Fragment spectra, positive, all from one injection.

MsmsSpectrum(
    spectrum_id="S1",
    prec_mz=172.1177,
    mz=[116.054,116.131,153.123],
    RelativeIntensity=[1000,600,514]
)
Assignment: Neutral losses: C4H8 to 116.054. Ion formula probably C9H18NS+. Some main peaks are unassigned, so the spectrum may be mixed. Retention 12.9 min.

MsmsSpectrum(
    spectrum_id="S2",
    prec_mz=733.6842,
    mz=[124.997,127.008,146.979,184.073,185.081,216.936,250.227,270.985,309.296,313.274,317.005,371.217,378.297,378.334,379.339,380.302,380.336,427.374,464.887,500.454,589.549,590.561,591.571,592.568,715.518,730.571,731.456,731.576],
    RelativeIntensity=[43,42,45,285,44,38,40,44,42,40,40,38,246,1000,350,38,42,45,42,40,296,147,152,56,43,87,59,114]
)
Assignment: Ion formula probably C44H90N2NaO4+. A better scan would help confirm this. (p = 0.83). Retention 12.9 min.

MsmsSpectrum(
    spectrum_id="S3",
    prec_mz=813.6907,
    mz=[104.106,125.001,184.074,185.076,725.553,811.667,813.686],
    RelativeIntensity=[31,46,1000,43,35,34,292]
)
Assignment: Likely the lipid SM 42:2;O2 (C47H93N2O6P, [M+H]+). (p = 0.89). Retention 12.9 min.

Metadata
Source given for the study: mixed oral bacterial isolates
MS platform: maXis
Material: biofilm extract
Data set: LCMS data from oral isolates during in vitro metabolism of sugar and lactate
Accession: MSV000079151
